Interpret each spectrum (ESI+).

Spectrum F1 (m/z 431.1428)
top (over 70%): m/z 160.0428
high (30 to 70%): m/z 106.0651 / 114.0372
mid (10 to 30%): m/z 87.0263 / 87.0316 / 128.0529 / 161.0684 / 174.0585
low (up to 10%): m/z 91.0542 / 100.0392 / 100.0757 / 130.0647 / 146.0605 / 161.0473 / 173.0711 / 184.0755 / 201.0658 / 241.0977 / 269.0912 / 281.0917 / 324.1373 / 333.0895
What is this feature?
By mass alone: 130.0647 C9H8N+, 106.0651 C7H8N+, 100.0757 C5H10NO+. Formula candidates: C25H23N2O3S+ (91% of fragment height). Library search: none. Retention time: 9.2 min.

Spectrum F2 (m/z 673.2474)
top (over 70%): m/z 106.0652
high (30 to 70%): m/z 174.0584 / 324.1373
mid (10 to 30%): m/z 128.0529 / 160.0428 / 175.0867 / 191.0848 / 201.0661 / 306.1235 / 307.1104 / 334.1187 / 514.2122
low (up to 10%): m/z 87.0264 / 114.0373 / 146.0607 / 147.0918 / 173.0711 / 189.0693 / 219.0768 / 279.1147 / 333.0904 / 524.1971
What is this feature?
Tentatively CC1(C)SC(CNC(=O)C(NC(=O)C(NC(=O)C(N)c2ccccc2)C2NC(C(=O)O)C(C)(C)S2)c2ccccc2)NC1C(=O)O or a related isomer (C31H40N6O7S2, [M+H]+). Likely class: Carboxylic acids and derivatives. Estimated probability 0.52. Retention time: 9.2 min.
Possible structures for C31H40N6O7S2 [M+H]+ (probability): CC1(C)SC(CNC(=O)C(NC(=O)C(NC(=O)C(N)c2ccccc2)C2NC(C(=O)O)C(C)(C)S2)c2ccccc2)NC1C(=O)O: 0.41 | other: 0.59
Annotated peaks: 87.0264 C4H7S+ | 106.0652 C7H8N+ | 114.0373 C5H8NS+ | 128.0529 C6H10NS+ | 146.0607 C9H8NO+ | 147.0918 C9H11N2+ | 160.0428 C6H10NO2S+ | 173.0711 C10H9N2O+ | 174.0584 C7H12NO2S+ | 175.0867 C10H11N2O+ | 219.0768 C11H11N2O3+ | 514.2122 C25H32N5O5S+ | 524.1971 C26H30N5O5S+

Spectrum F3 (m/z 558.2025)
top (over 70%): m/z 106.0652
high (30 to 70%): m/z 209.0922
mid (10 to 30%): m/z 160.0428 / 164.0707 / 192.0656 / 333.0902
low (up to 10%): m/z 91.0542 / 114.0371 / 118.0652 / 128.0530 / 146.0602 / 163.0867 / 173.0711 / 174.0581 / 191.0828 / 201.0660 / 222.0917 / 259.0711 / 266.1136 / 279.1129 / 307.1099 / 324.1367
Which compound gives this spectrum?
Ion C26H32N5O7S+, likely [M+H]+ of C26H31N5O7S; structure open. Estimated probability 0.86. Retention time: 9.3 min.
Possible structures for C26H31N5O7S [M+H]+ (probability): CC1(C)SC(C(NC(=O)C(N)c2ccccc2)C(=O)NC(C(=O)NCC(=O)O)c2ccccc2)NC1C(=O)O (in silico): 0.20 | other: 0.80
Annotated peaks: 106.0652 C7H8N+ | 114.0371 C5H8NS+ | 118.0652 C8H8N+ | 128.0530 C6H10NS+ | 146.0602 C9H8NO+ | 160.0428 C6H10NO2S+ | 163.0867 C9H11N2O+ | 164.0707 C9H10NO2+ | 173.0711 C10H9N2O+ | 174.0581 C7H12NO2S+ | 192.0656 C10H10NO3+ | 209.0922 C10H13N2O3+ | 324.1367 C15H22N3O3S+

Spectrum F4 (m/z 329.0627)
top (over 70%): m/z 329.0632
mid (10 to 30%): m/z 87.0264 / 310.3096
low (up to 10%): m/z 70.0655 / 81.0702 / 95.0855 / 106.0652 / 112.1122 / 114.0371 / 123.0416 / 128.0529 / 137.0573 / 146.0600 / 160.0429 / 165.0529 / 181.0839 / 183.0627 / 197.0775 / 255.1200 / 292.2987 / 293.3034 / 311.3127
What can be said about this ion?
By mass alone: 112.1122 C7H14N+, 106.0652 C7H8N+, 95.0855 C7H11+, 81.0702 C6H9+, 70.0655 C4H8N+. Often a marker: 70.0655 (proline immonium); isomers are possible. No formula scored well. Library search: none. Retention time: 9.1 min.

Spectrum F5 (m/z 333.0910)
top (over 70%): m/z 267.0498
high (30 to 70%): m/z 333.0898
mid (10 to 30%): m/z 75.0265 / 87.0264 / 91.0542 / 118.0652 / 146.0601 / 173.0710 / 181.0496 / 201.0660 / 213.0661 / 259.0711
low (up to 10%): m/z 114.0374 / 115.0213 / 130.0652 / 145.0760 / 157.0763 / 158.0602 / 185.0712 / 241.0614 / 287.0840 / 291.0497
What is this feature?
Likely calcium adduct ion: CaC6H21N4O9+. Estimated probability 0.54. Retention time: 9.2 min.

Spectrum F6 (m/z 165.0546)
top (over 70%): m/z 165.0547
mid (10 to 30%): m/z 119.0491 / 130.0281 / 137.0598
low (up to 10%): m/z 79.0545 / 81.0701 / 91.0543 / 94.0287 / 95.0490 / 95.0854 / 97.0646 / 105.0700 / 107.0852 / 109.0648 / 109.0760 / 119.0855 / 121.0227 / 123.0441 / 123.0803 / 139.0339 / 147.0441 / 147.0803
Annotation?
The ion is C9H9O3+. Estimated probability 1.00. Retention time: 9.2 min.
Annotated peaks: 81.0701 C6H9+ (C3O3 lost) | 91.0543 C7H7+ (C2H2O3 lost) | 95.0490 C6H7O+ (C3H2O2 lost) | 109.0648 C7H9O+ (C2O2 lost) | 119.0491 C8H7O+ (CH2O2 lost) | 123.0441 C7H7O2+ (C2H2O lost) | 137.0598 C8H9O2+ (CO lost) | 147.0441 C9H7O2+ (H2O lost) | 165.0547 C9H9O3+ precursor

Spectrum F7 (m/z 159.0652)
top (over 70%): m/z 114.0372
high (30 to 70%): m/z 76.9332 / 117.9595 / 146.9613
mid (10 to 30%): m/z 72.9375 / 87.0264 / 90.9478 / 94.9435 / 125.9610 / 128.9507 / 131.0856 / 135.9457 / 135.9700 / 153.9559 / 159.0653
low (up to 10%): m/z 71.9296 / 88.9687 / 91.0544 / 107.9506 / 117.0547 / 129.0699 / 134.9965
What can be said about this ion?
Tentative composition C7H11O4+. This spectrum alone may not be enough to confirm it. Much of the strong signal is not assigned to this ion. Retention time: 9.2 min.

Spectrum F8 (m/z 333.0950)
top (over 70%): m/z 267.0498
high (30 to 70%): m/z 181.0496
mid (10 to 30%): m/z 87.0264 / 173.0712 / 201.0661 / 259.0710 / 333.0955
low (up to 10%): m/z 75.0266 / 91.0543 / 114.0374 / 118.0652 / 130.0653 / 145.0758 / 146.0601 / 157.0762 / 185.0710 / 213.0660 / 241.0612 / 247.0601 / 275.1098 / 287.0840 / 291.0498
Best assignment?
By mass alone: 118.0652 C8H8N+, 91.0543 C7H7+. No formula scored well. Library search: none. Retention time: 9.2 min.

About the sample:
Sample origin: Penicillium
Acquired on: Q Exactive
Extract: methanol-water (1:1)
Method: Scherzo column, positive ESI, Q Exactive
Material: fungal Filtrate
Data set: Tomato Endophyte Positive Mode
